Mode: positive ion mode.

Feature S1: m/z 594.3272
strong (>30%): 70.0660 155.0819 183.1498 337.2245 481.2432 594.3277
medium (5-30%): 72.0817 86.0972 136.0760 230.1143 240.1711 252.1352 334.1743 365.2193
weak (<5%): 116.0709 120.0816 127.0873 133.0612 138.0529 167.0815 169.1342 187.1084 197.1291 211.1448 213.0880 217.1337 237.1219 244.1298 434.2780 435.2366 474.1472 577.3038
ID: Best ion formula, uncertain: C30H45N5NaO6+. tR 9.5 min.
Annotated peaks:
  594.3277: C30H45N5NaO6+ (precursor)
  481.2432: C24H34N4NaO5+
  365.2193: C18H29N4O4+
  337.2245: C17H29N4O3+
  252.1352: C12H18N3O3+
  240.1711: C12H22N3O2+
  237.1219: C10H18N2NaO3+
  230.1143: C9H16N3O4+
  211.1448: C11H19N2O2+
  183.1498: C10H19N2O+
  155.0819: C7H11N2O2+
  136.0760: C8H10NO+
  127.0873: C6H11N2O+
  86.0972: C5H12N+
  72.0817: C4H10N+
  70.0660: C4H8N+

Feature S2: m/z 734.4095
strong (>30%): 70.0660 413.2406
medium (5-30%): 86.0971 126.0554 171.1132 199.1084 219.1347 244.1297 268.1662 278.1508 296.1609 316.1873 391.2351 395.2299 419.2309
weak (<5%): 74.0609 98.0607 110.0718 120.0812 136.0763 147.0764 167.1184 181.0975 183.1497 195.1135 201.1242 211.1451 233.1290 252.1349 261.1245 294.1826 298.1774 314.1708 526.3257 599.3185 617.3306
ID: Best ion formula, uncertain: C35H56N7O10+. tR 9.5 min.
Annotated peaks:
  419.2309: C21H31N4O5+
  316.1873: C14H26N3O5+
  296.1609: C14H22N3O4+
  278.1508: C14H20N3O3+
  268.1662: C13H22N3O3+
  244.1297: C10H18N3O4+
  219.1347: C9H19N2O4+
  199.1084: C9H15N2O3+
  183.1497: C10H19N2O+
  171.1132: C8H15N2O2+
  126.0554: C6H8NO2+
  120.0812: C8H10N+
  98.0607: C5H8NO+
  86.0971: C5H12N+
  70.0660: C4H8N+

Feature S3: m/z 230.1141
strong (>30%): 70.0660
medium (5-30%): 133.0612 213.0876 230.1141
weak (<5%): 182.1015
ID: Tentatively prolylasparagine, NC(=O)CC(NC(=O)C1CCCN1)C(=O)O or a related isomer (C9H15N3O4, [M+H]+). Class: Peptidomimetics. tR 9.5 min.
Annotated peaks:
  230.1141: C9H16N3O4+ (precursor)
  213.0876: C9H13N2O4+ loss of NH3
  133.0612: C4H9N2O3+ loss of C5H7NO
  70.0660: C4H8N+
Chance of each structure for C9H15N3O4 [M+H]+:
  prolylasparagine, NC(=O)CC(NC(=O)C1CCCN1)C(=O)O 69%
  not listed 31%

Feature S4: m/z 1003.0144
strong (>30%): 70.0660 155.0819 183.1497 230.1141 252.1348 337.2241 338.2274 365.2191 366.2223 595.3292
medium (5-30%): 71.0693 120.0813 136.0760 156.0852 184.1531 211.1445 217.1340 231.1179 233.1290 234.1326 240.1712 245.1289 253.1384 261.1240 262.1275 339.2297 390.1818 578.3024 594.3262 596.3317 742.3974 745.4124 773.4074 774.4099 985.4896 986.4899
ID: Low-mass fragments fit 155.0819 C7H11N2O2+, 136.0760 C8H10NO+, 120.0813 C8H10N+. tR 9.5 min.

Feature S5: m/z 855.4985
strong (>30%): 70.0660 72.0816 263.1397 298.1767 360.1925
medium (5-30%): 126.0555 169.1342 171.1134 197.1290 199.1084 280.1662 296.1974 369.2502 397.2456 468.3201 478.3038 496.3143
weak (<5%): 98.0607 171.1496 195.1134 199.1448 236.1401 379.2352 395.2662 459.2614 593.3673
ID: Tentatively CC(C)C(NC(=O)C(NC(=O)C1CCCN1C(=O)C(N)C(C)O)C(C)C)C(=O)NC(C(=O)N1CCCC1C(=O)N1CCCC1C(=O)NC(Cc1ccccc1)C(=O)O)C(C)C or a related isomer (C43H66N8O10, [M+H]+). Class: Polypeptides. tR 9.5 min.
Annotated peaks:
  468.3201: C23H42N5O5+
  360.1925: C19H26N3O4+
  298.1767: C14H24N3O4+
  296.1974: C15H26N3O3+
  280.1662: C14H22N3O3+
  263.1397: C14H19N2O3+
  236.1401: C12H18N3O2+
  199.1084: C9H15N2O3+
  197.1290: C10H17N2O2+
  171.1134: C8H15N2O2+
  169.1342: C9H17N2O+
  126.0555: C6H8NO2+
  98.0607: C5H8NO+
  72.0816: C4H10N+
  70.0660: C4H8N+
Chance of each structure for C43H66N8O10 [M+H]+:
  CC(C)C(NC(=O)C(NC(=O)C1CCCN1C(=O)C(N)C(C)O)C(C)C)C(=O)NC(C(=O)N1CCCC1C(=O)N1CCCC1C(=O)NC(Cc1ccccc1)C(=O)O)C(C)C 51%
  not listed 49%

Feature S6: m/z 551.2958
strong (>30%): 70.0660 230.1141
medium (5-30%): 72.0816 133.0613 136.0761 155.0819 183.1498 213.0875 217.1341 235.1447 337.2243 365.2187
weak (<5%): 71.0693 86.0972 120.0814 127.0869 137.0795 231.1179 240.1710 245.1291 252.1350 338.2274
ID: Low-mass fragments fit 155.0819 C7H11N2O2+, 136.0761 C8H10NO+. tR 9.5 min.

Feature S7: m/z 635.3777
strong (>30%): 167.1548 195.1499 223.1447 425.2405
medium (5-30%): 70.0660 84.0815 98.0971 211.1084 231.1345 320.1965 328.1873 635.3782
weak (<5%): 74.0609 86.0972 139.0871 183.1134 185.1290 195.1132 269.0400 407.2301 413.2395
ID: Ion C31H51N6O8+, likely [M+H]+ of C31H50N6O8; structure open. tR 9.5 min.
Annotated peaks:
  635.3782: C31H51N6O8+ (precursor)
  425.2405: C20H33N4O6+
  328.1873: C15H26N3O5+
  231.1345: C10H19N2O4+
  223.1447: C12H19N2O2+
  211.1084: C10H15N2O3+
  195.1499: C11H19N2O+
  167.1548: C10H19N2+
  98.0971: C6H12N+
  84.0815: C5H10N+
  70.0660: C4H8N+

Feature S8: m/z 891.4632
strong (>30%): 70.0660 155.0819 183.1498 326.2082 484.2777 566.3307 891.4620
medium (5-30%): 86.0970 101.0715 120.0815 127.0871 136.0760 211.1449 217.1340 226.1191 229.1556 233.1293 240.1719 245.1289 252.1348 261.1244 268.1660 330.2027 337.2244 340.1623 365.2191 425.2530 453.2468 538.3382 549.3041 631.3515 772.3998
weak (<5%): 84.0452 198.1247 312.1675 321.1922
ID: Ion C45H63N8O11+, likely [M+H]+ of C45H62N8O11; structure open. This scan alone may not settle the call. tR 9.5 min.
Annotated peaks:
  891.4620: C45H63N8O11+ (precursor)
  425.2530: C19H33N6O5+
  330.2027: C15H28N3O5+
  326.2082: C16H28N3O4+
  268.1660: C13H22N3O3+
  261.1244: C14H17N2O3+
  252.1348: C12H18N3O3+
  245.1289: C14H17N2O2+
  240.1719: C12H22N3O2+
  233.1293: C13H17N2O2+
  229.1556: C11H21N2O3+
  226.1191: C10H16N3O3+
  217.1340: C13H17N2O+
  211.1449: C11H19N2O2+
  198.1247: C9H16N3O2+
  183.1498: C10H19N2O+
  155.0819: C7H11N2O2+
  136.0760: C8H10NO+
  127.0871: C6H11N2O+
  120.0815: C8H10N+
  101.0715: C4H9N2O+
  86.0970: C5H12N+
  84.0452: C4H6NO+
  70.0660: C4H8N+
Chance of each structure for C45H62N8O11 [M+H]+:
  CCC(C)C(NC(=O)C1CCCN1C(=O)CNC(=O)C1CCCN1C(=O)C(Cc1ccccc1)NC(=O)C1CCCN1C(=O)C(N)Cc1ccc(O)cc1)C(=O)NC(C(=O)O)C(C)O (in silico) 10%
  not listed 90%

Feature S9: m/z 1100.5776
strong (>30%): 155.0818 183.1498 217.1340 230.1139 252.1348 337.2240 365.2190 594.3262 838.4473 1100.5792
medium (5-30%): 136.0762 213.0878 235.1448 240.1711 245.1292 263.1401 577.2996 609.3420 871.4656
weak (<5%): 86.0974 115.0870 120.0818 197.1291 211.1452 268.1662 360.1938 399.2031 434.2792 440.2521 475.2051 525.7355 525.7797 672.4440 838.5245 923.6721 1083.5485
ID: The ion is C55H78N11O13+. Class: Carboxylic acids and derivatives. tR 9.5 min.
Annotated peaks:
  1100.5792: C55H78N11O13+ (precursor)
  263.1401: C14H19N2O3+
  252.1348: C12H18N3O3+
  245.1292: C14H17N2O2+
  240.1711: C12H22N3O2+
  235.1448: C13H19N2O2+
  230.1139: C9H16N3O4+
  217.1340: C13H17N2O+
  213.0878: C9H13N2O4+
  183.1498: C10H19N2O+
  155.0818: C7H11N2O2+
  136.0762: C8H10NO+

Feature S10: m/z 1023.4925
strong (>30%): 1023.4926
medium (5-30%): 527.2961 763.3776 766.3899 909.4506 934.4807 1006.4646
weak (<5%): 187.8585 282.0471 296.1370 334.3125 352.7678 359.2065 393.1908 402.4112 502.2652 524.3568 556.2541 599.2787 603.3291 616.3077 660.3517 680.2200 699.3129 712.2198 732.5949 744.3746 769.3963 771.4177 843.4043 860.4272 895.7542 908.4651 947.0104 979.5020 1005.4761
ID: Ion C50H68N10NaO12+, likely [M+Na]+ of C50H68N10O12; structure open. tR 9.6 min.

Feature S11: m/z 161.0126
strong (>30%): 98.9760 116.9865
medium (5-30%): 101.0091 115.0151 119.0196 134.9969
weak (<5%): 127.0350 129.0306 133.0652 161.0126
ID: Reads as magnesium adduct ion (MgC4H9O3S+). tR 9.6 min.

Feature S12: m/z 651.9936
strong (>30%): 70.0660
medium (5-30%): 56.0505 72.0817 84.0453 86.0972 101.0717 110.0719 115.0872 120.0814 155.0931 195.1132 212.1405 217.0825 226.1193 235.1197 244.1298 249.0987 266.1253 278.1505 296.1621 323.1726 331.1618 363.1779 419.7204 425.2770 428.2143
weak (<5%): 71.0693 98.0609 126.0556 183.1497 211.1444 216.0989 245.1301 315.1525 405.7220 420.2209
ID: Low-mass fragments fit 155.0931 C6H11N4O+, 120.0814 C8H10N+, 115.0872 C5H11N2O+, 110.0719 C5H8N3+, 101.0717 C4H9N2O+, 86.0972 C5H12N+. tR 9.5 min.

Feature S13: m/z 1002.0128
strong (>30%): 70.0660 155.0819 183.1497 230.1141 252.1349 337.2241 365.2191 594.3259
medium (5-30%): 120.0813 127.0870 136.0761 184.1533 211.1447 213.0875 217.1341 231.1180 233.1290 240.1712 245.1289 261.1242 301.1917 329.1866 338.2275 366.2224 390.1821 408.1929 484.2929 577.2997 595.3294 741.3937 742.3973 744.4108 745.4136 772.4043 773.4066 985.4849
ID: Low-mass fragments fit 155.0819 C7H11N2O2+, 136.0761 C8H10NO+, 127.0870 C6H11N2O+, 120.0813 C8H10N+. tR 9.5 min.

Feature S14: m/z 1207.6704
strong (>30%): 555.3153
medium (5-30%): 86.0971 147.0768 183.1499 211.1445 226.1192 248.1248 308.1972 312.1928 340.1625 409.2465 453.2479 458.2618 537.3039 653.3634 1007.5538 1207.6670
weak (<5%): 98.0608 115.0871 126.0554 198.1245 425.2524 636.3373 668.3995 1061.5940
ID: Best ion formula, uncertain: C54H91N14O17+. Some main peaks are unassigned, so the spectrum may be mixed. tR 9.5 min.

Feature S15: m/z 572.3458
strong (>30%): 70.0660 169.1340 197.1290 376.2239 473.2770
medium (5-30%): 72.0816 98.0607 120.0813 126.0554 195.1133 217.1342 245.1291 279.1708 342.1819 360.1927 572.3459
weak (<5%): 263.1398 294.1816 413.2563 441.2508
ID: Tentatively CC(C)CC(NC(=O)C(Cc1ccccc1)NC(=O)C1CCCN1C(=O)C1CCCN1C(=O)C(N)C(C)C)C(=O)O or a related isomer (C30H45N5O6, [M+H]+). Class: Polypeptides. tR 9.5 min.
Annotated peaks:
  572.3459: C30H46N5O6+ (precursor)
  473.2770: C25H37N4O5+ loss of C5H9NO
  441.2508: C24H33N4O4+
  376.2239: C20H30N3O4+
  360.1927: C19H26N3O4+
  342.1819: C19H24N3O3+
  294.1816: C15H24N3O3+
  279.1708: C15H23N2O3+
  245.1291: C14H17N2O2+
  217.1342: C13H17N2O+
  197.1290: C10H17N2O2+
  195.1133: C10H15N2O2+
  169.1340: C9H17N2O+
  126.0554: C6H8NO2+
  120.0813: C8H10N+
  98.0607: C5H8NO+
  72.0816: C4H10N+
  70.0660: C4H8N+
Chance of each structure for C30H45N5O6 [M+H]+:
  CC(C)CC(NC(=O)C(Cc1ccccc1)NC(=O)C1CCCN1C(=O)C1CCCN1C(=O)C(N)C(C)C)C(=O)O 51%
  not listed 49%

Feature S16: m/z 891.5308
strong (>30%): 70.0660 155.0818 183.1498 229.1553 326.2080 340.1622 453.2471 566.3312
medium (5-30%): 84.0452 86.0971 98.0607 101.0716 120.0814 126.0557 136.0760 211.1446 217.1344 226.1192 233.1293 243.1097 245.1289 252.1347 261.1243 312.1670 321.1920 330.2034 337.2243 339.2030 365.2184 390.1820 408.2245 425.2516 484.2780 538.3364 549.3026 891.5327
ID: Tentatively CCC(C)C(NC(=O)C(CC(N)=O)NC(=O)C(CCC(N)=O)NC(=O)C1CCCN1C(=O)C(N)CC(C)C)C(=O)N1CCCC1C(=O)N1CCCC1C(=O)NC(CC(C)C)C(=O)O or a related isomer (C42H70N10O11, [M+H]+). tR 9.5 min.
Annotated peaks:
  891.5327: C42H71N10O11+ (precursor)
  390.1820: C23H24N3O3+
  365.2184: C17H33O8+
  330.2034: C15H28N3O5+
  326.2080: C16H28N3O4+
  321.1920: C15H29O7+
  261.1243: C14H17N2O3+
  252.1347: C12H18N3O3+
  245.1289: C14H17N2O2+
  243.1097: C9H15N4O4+
  233.1293: C13H17N2O2+
  229.1553: C11H21N2O3+
  226.1192: C10H16N3O3+
  217.1344: C13H17N2O+
  211.1446: C11H19N2O2+
  183.1498: C10H19N2O+
  155.0818: C7H11N2O2+
  136.0760: C8H10NO+
  126.0557: C6H8NO2+
  120.0814: C8H10N+
  101.0716: C4H9N2O+
  98.0607: C5H8NO+
  86.0971: C5H12N+
  84.0452: C4H6NO+
  70.0660: C4H8N+
Chance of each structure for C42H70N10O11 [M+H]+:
  CCC(C)C(NC(=O)C(CC(N)=O)NC(=O)C(CCC(N)=O)NC(=O)C1CCCN1C(=O)C(N)CC(C)C)C(=O)N1CCCC1C(=O)N1CCCC1C(=O)NC(CC(C)C)C(=O)O 13%
  not listed 87%

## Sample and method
Source: Pseudomonas fluorescens
Mass spectrometer: Q Exactive
Preparation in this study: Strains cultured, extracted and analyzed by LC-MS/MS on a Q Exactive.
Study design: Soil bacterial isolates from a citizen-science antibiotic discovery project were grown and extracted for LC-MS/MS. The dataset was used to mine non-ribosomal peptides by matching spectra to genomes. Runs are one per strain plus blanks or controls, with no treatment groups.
Run details: strain: Pf3
Title: Tiny Earth JGI strains Batch 1
Accession: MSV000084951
